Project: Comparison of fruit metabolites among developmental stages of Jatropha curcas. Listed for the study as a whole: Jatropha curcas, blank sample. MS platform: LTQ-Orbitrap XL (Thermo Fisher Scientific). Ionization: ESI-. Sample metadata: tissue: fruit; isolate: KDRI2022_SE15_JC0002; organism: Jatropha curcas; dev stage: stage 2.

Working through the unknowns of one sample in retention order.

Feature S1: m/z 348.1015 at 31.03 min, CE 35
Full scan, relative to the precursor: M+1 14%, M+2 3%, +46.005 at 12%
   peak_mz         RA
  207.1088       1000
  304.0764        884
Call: Best ion formula, uncertain: C16H18N3O4S-. This scan alone may not settle the call.

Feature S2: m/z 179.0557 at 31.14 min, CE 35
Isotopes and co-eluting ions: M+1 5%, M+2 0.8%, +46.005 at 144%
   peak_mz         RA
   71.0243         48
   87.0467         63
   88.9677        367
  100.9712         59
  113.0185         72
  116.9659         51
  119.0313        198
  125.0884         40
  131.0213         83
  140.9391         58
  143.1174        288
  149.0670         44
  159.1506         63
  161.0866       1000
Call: Best ion formula, uncertain: C6H11O6-. This scan alone may not settle the call. Some main peaks are unassigned, so the spectrum may be mixed.

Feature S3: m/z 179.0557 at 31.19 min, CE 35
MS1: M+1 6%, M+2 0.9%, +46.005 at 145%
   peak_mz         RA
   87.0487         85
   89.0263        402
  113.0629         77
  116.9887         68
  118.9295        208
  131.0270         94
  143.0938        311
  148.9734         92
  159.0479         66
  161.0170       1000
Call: Best ion formula, uncertain: C6H11O6-. This scan alone may not settle the call. Some main peaks are unassigned, so the spectrum may be mixed.

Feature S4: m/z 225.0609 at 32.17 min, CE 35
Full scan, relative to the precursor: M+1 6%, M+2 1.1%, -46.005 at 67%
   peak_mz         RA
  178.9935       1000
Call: Best ion formula, uncertain: C7H13O8-. Some main peaks are unassigned, so the spectrum may be mixed.

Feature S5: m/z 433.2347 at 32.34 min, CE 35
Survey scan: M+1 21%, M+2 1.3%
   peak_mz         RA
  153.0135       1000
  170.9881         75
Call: Best ion formula, uncertain: C21H38O7P-. This scan alone may not settle the call. Some main peaks are unassigned, so the spectrum may be mixed.

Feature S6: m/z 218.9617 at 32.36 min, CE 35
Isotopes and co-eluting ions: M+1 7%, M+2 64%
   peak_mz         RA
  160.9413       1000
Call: Composition C8H5Cl2O3-; not identified further. This scan alone may not settle the call. Some main peaks are unassigned, so the spectrum may be mixed.

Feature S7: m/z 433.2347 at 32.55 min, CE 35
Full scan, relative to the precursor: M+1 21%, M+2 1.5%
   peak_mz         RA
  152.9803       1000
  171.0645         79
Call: Best ion formula, uncertain: C21H38O7P-. This scan alone may not settle the call. Some main peaks are unassigned, so the spectrum may be mixed.

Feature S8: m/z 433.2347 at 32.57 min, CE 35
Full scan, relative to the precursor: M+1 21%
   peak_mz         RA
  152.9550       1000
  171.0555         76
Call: Best ion formula, uncertain: C21H38O7P-. This scan alone may not settle the call. Some main peaks are unassigned, so the spectrum may be mixed.

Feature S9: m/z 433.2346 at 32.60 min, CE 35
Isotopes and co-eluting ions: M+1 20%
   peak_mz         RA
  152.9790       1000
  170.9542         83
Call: Best ion formula, uncertain: C21H38O7P-. This scan alone may not settle the call. Some main peaks are unassigned, so the spectrum may be mixed.

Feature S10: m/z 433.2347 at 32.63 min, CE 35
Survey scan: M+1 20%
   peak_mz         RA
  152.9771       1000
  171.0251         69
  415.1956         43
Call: Best ion formula, uncertain: C21H38O7P-. This scan alone may not settle the call. Some main peaks are unassigned, so the spectrum may be mixed.

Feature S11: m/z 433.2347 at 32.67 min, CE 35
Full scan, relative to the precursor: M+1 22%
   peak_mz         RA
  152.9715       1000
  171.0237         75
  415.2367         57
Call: Best ion formula, uncertain: C21H38O7P-. This scan alone may not settle the call. Some main peaks are unassigned, so the spectrum may be mixed.

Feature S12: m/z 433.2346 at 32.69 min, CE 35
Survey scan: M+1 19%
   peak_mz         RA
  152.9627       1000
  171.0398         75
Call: Best ion formula, uncertain: C21H38O7P-. This scan alone may not settle the call. Some main peaks are unassigned, so the spectrum may be mixed.

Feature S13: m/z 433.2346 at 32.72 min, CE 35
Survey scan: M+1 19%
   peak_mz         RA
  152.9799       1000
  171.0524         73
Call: Best ion formula, uncertain: C21H38O7P-. This scan alone may not settle the call. Some main peaks are unassigned, so the spectrum may be mixed.

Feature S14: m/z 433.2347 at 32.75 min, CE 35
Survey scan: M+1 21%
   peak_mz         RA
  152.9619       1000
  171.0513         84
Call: Best ion formula, uncertain: C21H38O7P-. This scan alone may not settle the call. Some main peaks are unassigned, so the spectrum may be mixed.

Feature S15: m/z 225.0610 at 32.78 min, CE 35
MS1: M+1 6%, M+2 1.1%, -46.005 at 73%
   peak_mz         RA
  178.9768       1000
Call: Best ion formula, uncertain: C7H13O8-. Some main peaks are unassigned, so the spectrum may be mixed.

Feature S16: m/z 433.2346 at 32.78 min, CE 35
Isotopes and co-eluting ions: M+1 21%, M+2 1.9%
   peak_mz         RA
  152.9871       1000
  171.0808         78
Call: Best ion formula, uncertain: C21H38O7P-. This scan alone may not settle the call. Some main peaks are unassigned, so the spectrum may be mixed.

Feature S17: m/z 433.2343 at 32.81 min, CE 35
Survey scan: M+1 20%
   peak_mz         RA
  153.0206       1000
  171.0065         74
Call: Tentatively the lipid LPA 18:2 (C21H39O7P, [M-H]-). This scan alone may not settle the call. Estimated probability 0.67.
Peaks: 171.0065: C3H8O6P-; 153.0206: C7H5O4-

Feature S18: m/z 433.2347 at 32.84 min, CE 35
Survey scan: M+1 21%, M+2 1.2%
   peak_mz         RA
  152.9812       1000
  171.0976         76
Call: Best ion formula, uncertain: C21H38O7P-. This scan alone may not settle the call. Some main peaks are unassigned, so the spectrum may be mixed.

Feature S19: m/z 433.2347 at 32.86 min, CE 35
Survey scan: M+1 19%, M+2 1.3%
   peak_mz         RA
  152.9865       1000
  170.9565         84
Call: Best ion formula, uncertain: C21H38O7P-. This scan alone may not settle the call. Some main peaks are unassigned, so the spectrum may be mixed.

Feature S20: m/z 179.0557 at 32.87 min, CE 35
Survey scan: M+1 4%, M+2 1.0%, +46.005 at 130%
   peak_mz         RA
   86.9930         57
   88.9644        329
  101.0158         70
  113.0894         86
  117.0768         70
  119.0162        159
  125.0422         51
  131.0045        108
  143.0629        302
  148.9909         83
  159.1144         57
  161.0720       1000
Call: Best ion formula, uncertain: C6H11O6-. This ion alone may not settle the call. Some main peaks are unassigned, so the spectrum may be mixed.

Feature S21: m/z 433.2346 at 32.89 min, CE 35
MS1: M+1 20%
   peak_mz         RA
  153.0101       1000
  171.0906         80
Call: Tentatively the lipid LPA 18:2 (C21H39O7P, [M-H]-). This scan alone may not settle the call. Estimated probability 0.67.

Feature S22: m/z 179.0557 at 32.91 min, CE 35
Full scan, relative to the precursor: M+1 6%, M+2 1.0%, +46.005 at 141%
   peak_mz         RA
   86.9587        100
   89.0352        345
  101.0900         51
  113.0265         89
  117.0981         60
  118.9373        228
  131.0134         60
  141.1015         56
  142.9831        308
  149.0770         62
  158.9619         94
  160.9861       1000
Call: Best ion formula, uncertain: C6H11O6-. This ion alone may not settle the call. Some main peaks are unassigned, so the spectrum may be mixed.

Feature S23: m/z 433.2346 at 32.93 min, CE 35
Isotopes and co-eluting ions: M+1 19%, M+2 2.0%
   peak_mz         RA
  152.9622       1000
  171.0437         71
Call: Best ion formula, uncertain: C21H38O7P-. This scan alone may not settle the call. Some main peaks are unassigned, so the spectrum may be mixed.

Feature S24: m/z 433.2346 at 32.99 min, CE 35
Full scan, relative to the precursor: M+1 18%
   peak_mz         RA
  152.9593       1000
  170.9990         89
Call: Tentatively the lipid LPA 18:2 (C21H39O7P, [M-H]-). This scan alone may not settle the call. Estimated probability 0.67.
Peaks: 152.9593: C2H2O6P-

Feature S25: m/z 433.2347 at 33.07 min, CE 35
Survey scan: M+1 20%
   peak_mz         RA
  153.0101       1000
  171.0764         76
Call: Tentatively the lipid LPA 18:2 (C21H39O7P, [M-H]-). This scan alone may not settle the call. Estimated probability 0.67.
